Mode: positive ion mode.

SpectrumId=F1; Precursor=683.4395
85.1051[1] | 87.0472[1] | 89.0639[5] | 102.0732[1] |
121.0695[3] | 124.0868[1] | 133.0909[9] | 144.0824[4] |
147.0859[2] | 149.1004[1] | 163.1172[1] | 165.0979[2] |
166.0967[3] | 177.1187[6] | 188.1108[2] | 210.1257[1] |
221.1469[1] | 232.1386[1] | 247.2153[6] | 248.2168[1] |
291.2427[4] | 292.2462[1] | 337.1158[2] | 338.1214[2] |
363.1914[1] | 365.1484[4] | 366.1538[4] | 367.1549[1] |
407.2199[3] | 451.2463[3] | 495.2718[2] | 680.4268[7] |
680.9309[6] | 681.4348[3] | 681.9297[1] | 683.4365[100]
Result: Tentative composition C35H64NaO11+. A better scan would help confirm this. RT 7.0 min.

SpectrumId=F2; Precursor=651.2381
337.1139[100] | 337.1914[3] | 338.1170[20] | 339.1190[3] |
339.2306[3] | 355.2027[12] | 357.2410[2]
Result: Tentative composition C34H36N4NaO8+. RT 7.2 min.

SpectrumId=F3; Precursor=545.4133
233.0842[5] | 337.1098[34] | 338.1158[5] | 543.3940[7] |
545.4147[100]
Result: Tentative composition C32H58NaO5+. This ion alone may not settle the call. RT 7.9 min.

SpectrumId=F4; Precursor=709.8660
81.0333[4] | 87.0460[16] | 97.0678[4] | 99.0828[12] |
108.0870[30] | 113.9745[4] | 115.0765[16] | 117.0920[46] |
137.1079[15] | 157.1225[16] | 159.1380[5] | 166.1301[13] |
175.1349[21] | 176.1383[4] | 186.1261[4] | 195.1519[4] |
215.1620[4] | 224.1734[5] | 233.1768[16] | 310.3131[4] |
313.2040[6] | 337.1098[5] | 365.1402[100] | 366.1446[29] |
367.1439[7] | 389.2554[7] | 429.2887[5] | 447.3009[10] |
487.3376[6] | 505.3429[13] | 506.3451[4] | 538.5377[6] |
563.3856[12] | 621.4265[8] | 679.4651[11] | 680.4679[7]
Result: Low-mass fragments fit 137.1079 C8H13N2+, 117.0920 C6H13O2+, 115.0765 C6H11O2+. RT 9.1 min.

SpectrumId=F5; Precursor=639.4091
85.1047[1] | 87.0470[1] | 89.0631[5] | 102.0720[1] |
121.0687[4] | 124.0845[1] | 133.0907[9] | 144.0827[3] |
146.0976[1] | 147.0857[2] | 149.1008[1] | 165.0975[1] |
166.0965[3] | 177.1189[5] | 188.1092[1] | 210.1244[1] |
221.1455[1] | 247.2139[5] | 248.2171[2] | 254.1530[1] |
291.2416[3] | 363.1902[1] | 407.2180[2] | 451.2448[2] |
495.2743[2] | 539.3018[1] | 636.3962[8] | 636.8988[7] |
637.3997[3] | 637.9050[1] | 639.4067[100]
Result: Tentative composition C33H60NaO10+. A better scan would help confirm this. RT 7.0 min.

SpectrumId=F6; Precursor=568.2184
86.0943[6] | 105.0352[30] | 149.0600[100] = C9H9O2+ | 150.0635[16] |
163.0751[12] = C10H11O2+ | 193.0902[7] | 199.1798[13] | 227.1769[13] = C17H23+ |
233.0751[9] | 263.0834[7] = C21H11+ | 295.0815[5] = C14H15O7+ | 340.2639[11] |
365.1366[8] = C22H21O5+ | 381.0937[8] = C21H17O7+ | 399.1087[6] = C21H19O8+ | 451.1459[6] |
521.1521[6] | 566.3337[11]
Result: Ion C30H34NO10+, likely [M+NH4]+ of C30H30O10; structure open. A better scan would help confirm this. RT 6.7 min.
Possible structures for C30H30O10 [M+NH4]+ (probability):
  0.14 O=C(OCCOCCOC(=O)c1ccccc1C(=O)OCCOCCOC(=O)c1ccccc1)c1ccccc1 (in silico)
  0.05 O=C(OCCOCCOC(=O)c1ccc(C(=O)OCCOCCOC(=O)c2ccccc2)cc1)c1ccccc1 (in silico)
  0.81 something else

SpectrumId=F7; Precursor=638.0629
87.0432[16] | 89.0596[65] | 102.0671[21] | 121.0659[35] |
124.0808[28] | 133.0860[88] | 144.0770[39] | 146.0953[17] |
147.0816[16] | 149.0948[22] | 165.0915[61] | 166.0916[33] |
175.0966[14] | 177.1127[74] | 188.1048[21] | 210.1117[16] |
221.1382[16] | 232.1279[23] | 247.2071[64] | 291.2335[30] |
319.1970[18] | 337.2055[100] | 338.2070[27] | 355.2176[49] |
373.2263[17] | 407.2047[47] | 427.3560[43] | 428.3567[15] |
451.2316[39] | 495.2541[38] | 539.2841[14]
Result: Low-mass fragments fit 89.0596 C4H9O2+, 87.0432 C4H7O2+. RT 6.9 min.

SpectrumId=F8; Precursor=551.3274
133.0871[4] | 337.1097[5] | 449.2632[10] = C28H34FN2O2+ | 451.2673[3] |
477.2515[10] = C29H34FN2O3+ | 495.2630[6] = C29H36FN2O4+ | 549.3152[9] | 551.3298[100] = C33H44FN2O4+ (precursor)
Result: Ion C33H44FN2O4+, likely [M+H]+ of C33H43FN2O4; structure open. A better scan would help confirm this. RT 8.4 min.
Possible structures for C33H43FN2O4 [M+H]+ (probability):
  0.27 Cc1nc2c(cc(C3CCC(C)(C)CC3)n2C)c(-c2cc(F)c3c(c2C)CCCO3)c1C(OC(C)(C)C)C(=O)O
  0.73 something else

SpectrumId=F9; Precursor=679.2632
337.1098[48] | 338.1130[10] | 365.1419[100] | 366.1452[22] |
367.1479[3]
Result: Ranked ion formulas (unconfirmed): C33H43O15+, score 0.11. RT 8.7 min.

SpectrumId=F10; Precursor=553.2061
106.0513[2] | 149.0606[4] = C9H9O2+ | 163.0750[4] = C10H11O2+ | 233.0788[2] |
333.0933[23] | 334.0985[3] | 362.1327[2] | 365.1439[2] |
431.1699[16] | 432.1691[4] | 551.2255[3] | 553.2047[100] = C28H34NaO10+ (precursor)
Result: Ion C28H34NaO10+, likely [M+Na]+ of C28H34O10; structure open. RT 6.8 min.
Possible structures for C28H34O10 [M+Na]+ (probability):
  0.07 bis[2-(2-benzoyloxyethoxy)ethyl] hexanedioate, O=C(CCCCC(=O)OCCOCCOC(=O)c1ccccc1)OCCOCCOC(=O)c1ccccc1
  0.04 O=C(CCC(=O)OCCOCCOC(=O)c1ccccc1)OCCCOCCCOC(=O)c1ccccc1 (in silico)
  0.89 something else

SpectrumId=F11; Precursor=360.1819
105.0340[95] = C7H5O+ | 106.0370[6] | 163.0757[100] = C10H11O2+ | 164.0792[11] |
179.0021[3] | 197.0129[6] | 215.0234[9]
Result: [M+NH4]+ of C20H22O5; best candidate, uncertain: Di(propylene glycol) dibenzoate, CC(COCC(C)OC(=O)c1ccccc1)OC(=O)c1ccccc1. RT 6.8 min.
Possible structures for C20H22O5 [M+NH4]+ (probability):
  0.62 Di(propylene glycol) dibenzoate, CC(COCC(C)OC(=O)c1ccccc1)OC(=O)c1ccccc1
  0.14 2-(2-benzoyloxypropoxy)propyl benzoate, CC(COC(=O)c1ccccc1)OCC(C)OC(=O)c1ccccc1
  0.06 2-(1-benzoyloxypropan-2-yloxy)propyl benzoate, CC(COC(=O)c1ccccc1)OC(C)COC(=O)c1ccccc1
  0.04 3-(3-benzoyloxypropoxy)propyl benzoate, O=C(OCCCOCCCOC(=O)c1ccccc1)c1ccccc1
  0.14 something else

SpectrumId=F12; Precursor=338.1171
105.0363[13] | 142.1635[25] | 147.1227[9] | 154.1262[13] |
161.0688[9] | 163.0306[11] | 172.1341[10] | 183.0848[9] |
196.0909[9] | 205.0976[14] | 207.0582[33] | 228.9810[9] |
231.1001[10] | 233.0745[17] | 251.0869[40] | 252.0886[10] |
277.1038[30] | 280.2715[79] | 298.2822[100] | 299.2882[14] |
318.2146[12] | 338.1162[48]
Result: Low-mass fragments fit 172.1341 C9H18NO2+, 147.1227 C5H15N4O+. RT 7.5 min.

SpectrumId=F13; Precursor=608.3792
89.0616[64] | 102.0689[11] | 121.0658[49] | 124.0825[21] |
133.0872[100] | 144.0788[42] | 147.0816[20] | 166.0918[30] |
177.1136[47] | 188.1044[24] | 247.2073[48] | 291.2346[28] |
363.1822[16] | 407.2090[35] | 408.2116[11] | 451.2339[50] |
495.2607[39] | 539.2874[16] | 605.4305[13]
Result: Tentative composition C26H58NO14+. A better scan would help confirm this. RT 6.9 min.

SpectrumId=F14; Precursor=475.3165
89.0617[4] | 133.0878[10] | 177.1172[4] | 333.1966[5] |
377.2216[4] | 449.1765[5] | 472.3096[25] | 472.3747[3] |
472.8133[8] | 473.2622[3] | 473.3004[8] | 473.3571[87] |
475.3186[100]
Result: Tentative composition C27H43N2O5+. This spectrum alone may not be enough to confirm it. RT 7.3 min.

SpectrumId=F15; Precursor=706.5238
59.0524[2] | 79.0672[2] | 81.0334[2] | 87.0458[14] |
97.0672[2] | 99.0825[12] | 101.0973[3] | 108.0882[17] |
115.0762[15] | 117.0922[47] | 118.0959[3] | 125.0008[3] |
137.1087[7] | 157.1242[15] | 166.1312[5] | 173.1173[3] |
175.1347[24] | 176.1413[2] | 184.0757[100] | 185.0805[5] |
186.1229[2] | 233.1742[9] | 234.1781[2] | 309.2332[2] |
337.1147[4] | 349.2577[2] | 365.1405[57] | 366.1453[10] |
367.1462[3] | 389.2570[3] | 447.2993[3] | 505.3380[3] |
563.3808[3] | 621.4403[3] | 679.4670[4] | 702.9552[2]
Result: Low-mass fragments fit 117.0922 C6H13O2+, 115.0762 C6H11O2+. RT 9.2 min.

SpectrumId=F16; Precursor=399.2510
95.0475[4] | 98.9828[7] = H4O4P+ | 105.0336[47] = C7H5O+ | 125.0000[6] = C2H6O4P+ |
143.0117[9] | 163.0760[100] = C10H11O2+ | 197.0141[5] | 199.0742[10] |
215.0241[7] | 283.2653[4]
Result: [M+H]+ of C18H39O7P; best candidate, uncertain: Tri(butoxyethyl)phosphate, CCCCOCCOP(=O)(OCCOCCCC)OCCOCCCC. A better scan would help confirm this. RT 6.8 min.
Possible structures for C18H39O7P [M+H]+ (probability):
  0.75 Tri(butoxyethyl)phosphate, CCCCOCCOP(=O)(OCCOCCCC)OCCOCCCC
  0.03 tris[1-(2-methylpropoxy)ethyl] phosphate, CC(C)COC(C)OP(=O)(OC(C)OCC(C)C)OC(C)OCC(C)C
  0.03 tris[2-(2-methylpropoxy)ethyl] phosphate, CC(C)COCCOP(=O)(OCCOCC(C)C)OCCOCC(C)C
  0.19 something else

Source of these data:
Organism: Homo sapiens
Acquired on: maXis
Study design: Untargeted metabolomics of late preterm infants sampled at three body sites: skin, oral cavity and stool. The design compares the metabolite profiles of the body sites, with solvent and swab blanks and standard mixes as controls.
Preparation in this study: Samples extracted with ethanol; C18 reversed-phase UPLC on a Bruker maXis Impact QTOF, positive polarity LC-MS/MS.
Clinical group: healthy late preterm infant
Material: feces
Method: C18 RP-UPLC maXis Impact positive mode
Repository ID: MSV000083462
